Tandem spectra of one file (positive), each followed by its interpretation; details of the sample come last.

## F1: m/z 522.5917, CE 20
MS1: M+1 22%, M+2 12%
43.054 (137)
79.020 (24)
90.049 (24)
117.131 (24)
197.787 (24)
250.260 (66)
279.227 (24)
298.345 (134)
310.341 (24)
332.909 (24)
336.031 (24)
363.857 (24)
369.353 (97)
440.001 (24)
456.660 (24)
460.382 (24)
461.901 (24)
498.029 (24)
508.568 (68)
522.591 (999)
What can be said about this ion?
Tentative composition C36H76N+. A better scan would help confirm this. Retention time: 18.0 min.

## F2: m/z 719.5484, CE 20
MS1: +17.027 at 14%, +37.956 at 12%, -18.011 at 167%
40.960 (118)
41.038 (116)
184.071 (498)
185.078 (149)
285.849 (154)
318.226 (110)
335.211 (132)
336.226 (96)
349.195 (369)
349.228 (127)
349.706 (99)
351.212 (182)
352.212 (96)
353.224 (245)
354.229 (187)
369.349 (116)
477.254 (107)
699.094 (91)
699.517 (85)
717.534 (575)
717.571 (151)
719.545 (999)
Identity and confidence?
Low-mass fragments fit 41.038 C3H5+. Retention time: 18.0 min.

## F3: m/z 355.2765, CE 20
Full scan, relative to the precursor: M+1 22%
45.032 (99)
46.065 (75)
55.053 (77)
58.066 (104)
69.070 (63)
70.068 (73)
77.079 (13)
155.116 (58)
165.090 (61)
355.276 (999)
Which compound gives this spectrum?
Low-mass fragments fit 69.070 C5H9+, 58.066 C3H8N+, 55.053 C4H7+, 46.065 C2H8N+, 45.032 C2H5O+. Formula candidates: C20H39N2OS+ 0.28. Retention time: 18.0 min.

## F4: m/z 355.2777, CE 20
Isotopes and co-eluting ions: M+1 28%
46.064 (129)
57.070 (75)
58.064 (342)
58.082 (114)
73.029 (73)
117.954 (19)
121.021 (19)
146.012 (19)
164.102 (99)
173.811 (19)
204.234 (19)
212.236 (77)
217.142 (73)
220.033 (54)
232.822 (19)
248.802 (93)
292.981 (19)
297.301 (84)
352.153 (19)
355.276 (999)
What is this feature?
Low-mass fragments fit 73.029 C3H5O2+, 58.064 C3H8N+, 57.070 C4H9+, 46.064 C2H8N+. Retention time: 18.0 min.

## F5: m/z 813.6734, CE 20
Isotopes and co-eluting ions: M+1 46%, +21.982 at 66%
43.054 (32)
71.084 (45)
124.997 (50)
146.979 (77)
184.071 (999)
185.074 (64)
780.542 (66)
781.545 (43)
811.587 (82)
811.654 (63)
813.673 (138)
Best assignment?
Fragments: 184.071 C5H15NO4P+, 124.997 C4HN2O3+. Likely the lipid SM 42:2;O2 (C47H93N2O6P, [M+H]+). (p = 0.86). Retention time: 17.9 min.

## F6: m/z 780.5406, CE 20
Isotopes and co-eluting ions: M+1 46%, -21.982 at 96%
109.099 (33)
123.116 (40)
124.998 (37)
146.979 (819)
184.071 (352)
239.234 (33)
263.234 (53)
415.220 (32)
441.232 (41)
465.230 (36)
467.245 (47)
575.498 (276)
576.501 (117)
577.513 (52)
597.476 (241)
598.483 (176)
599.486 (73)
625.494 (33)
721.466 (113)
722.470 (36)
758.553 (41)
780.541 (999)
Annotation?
Precursor loses C3H9N to 721.466. Fragments: 441.232 C21H39NaO6P+, 123.116 C9H15+. Ion formula C42H80NNaO8P+; adduct and structure open. Class: Glycerophospholipids. (p = 0.97). Retention time: 18.0 min.

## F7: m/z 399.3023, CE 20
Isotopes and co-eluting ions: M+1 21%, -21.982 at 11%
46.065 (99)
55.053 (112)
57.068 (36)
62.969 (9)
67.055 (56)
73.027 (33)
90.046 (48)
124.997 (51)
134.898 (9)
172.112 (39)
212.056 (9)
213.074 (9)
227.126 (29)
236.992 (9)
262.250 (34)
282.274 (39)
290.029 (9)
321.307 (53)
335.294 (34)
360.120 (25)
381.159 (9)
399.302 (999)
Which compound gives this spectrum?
Low-mass fragments fit 73.027 C3H5O2+, 67.055 C5H7+, 57.068 C4H9+, 55.053 C4H7+, 46.065 C2H8N+. Retention time: 18.0 min.

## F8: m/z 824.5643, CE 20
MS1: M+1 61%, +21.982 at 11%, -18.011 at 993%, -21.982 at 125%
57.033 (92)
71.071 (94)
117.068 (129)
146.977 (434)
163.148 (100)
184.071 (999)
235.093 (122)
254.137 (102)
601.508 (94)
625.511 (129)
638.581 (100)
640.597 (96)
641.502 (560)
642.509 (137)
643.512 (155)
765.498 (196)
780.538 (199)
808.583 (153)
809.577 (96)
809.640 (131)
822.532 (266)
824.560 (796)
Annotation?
Precursor loses C3H9N to 765.498. Low-mass fragments fit 57.033 C3H5O+. Retention time: 18.0 min.

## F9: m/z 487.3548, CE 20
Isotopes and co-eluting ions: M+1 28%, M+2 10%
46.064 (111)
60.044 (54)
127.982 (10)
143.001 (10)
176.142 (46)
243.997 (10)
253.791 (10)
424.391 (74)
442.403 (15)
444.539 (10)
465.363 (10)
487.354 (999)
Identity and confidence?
Low-mass fragments fit 60.044 C2H6NO+, 46.064 C2H8N+. Retention time: 18.0 min.

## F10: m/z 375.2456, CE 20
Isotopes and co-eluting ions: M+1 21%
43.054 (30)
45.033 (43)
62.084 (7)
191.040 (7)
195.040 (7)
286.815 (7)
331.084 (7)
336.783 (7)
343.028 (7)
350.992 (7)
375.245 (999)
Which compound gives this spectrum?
Low-mass fragments fit 45.033 C2H5O+, 43.054 C3H7+. Formula candidates: C18H35N2O6+ 0.10. Retention time: 18.0 min.

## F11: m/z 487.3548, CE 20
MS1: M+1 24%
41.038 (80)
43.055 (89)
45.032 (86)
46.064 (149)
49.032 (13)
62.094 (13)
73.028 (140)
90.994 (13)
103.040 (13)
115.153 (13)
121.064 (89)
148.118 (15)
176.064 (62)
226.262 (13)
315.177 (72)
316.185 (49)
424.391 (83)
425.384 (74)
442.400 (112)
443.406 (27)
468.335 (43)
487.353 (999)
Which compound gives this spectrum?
Low-mass fragments fit 73.028 C3H5O2+, 46.064 C2H8N+, 45.032 C2H5O+, 43.055 C3H7+, 41.038 C3H5+. Retention time: 18.0 min.

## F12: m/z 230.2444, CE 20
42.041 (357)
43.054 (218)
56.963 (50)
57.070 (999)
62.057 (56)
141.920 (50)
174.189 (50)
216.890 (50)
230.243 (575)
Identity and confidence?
Not annotated. Retention time: 18.0 min.

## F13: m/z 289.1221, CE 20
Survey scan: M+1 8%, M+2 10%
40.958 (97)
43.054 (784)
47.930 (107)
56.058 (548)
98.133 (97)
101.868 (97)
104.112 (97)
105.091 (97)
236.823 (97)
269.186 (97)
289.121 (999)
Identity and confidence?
Low-mass fragments fit 105.091 C5H13O2+, 43.054 C3H7+. Retention time: 18.0 min.

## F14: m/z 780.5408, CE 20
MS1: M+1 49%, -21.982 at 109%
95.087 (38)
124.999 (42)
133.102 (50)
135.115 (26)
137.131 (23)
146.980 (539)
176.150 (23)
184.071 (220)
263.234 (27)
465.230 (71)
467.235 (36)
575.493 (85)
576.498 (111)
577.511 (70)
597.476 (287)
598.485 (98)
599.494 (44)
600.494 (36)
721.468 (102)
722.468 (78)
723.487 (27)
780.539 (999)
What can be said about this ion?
Precursor loses C3H9N to 721.468. Main product ions: 722.468 C38H70NNaO8P+, 721.468 C39H71NaO8P+, 146.980 C2H5NaO4P+, 133.102 C10H13+. Tentatively the lipid PC 34:2 (C42H80NO8P, [M+Na]+). (p = 0.65). Retention time: 18.0 min.

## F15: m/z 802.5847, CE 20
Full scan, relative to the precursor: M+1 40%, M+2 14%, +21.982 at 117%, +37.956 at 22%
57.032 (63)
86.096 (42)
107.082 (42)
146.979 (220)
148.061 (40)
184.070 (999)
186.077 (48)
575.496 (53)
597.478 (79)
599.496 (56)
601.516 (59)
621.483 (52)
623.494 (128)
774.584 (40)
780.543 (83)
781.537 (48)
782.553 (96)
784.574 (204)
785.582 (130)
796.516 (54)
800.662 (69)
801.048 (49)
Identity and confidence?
Precursor loses H2O to 784.574. Tentatively the lipid PC 36:2;O (C44H85NO9P, [M]+). (p = 0.58). Retention time: 17.9 min.

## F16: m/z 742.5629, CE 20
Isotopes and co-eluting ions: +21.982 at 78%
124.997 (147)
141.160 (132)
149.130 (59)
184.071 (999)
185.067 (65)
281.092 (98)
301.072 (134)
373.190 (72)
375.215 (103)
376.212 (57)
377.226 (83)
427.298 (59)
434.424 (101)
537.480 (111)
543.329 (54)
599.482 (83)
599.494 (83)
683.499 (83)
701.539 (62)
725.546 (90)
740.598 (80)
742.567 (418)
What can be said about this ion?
Ion C42H81NO7P+, likely [M+H]+ of C42H80NO7P; structure open. A better scan would help confirm this. (p = 0.70). Retention time: 17.9 min.

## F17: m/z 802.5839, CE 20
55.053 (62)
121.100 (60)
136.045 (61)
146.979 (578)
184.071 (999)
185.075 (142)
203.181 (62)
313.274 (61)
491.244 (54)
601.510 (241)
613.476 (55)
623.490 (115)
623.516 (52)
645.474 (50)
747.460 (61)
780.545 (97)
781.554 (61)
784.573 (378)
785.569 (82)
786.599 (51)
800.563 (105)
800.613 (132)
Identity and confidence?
Precursor loses H2O to 784.573. Low-mass fragments fit 55.053 C4H7+. The spectrum may be mixed. Retention time: 17.9 min.

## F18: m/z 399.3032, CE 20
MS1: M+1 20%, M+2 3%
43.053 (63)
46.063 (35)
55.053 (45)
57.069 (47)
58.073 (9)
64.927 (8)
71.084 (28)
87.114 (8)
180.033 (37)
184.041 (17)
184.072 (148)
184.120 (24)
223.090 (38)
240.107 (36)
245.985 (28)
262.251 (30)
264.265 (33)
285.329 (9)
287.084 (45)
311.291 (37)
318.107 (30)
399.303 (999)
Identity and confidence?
Low-mass fragments fit 71.084 C5H11+, 57.069 C4H9+, 55.053 C4H7+, 46.063 C2H8N+, 43.053 C3H7+. Retention time: 18.0 min.

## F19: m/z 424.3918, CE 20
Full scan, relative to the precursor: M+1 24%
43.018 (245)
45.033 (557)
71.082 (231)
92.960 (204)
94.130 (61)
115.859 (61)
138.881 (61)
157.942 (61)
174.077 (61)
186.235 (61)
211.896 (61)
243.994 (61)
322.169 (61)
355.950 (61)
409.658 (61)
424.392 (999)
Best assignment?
Low-mass fragments fit 45.033 C2H5O+, 43.018 C2H3O+. Retention time: 18.0 min.

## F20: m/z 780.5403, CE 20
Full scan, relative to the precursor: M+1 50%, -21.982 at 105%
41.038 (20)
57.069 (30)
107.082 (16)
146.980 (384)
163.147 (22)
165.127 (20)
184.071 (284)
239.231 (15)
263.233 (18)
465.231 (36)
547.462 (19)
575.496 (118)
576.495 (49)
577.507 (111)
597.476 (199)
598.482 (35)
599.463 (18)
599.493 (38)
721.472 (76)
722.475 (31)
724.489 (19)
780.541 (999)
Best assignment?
Precursor loses C3H9N to 721.472. Ion formula C42H80NNaO8P+; adduct and structure open. Class: Glycerophospholipids. (p = 0.97). Retention time: 18.0 min.

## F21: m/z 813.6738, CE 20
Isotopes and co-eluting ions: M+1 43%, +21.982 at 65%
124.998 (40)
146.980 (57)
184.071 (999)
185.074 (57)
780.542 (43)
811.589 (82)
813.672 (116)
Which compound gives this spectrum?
Likely the lipid SM 42:2;O2 (C47H93N2O6P, [M+H]+). (p = 0.87). Retention time: 17.9 min.

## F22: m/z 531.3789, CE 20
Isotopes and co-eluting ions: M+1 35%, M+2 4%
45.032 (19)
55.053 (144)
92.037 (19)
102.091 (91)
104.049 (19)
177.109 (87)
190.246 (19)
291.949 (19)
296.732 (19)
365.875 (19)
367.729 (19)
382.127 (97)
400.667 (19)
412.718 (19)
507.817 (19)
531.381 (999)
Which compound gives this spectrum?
Low-mass fragments fit 55.053 C4H7+, 45.032 C2H5O+. Retention time: 18.0 min.

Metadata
Source: Homo sapiens
Instrument: Bruker TIMS tof MS
Preparation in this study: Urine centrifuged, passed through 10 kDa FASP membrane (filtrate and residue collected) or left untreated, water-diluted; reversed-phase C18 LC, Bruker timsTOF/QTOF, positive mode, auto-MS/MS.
Material: urine
Extract: FASP filtrate
Sample: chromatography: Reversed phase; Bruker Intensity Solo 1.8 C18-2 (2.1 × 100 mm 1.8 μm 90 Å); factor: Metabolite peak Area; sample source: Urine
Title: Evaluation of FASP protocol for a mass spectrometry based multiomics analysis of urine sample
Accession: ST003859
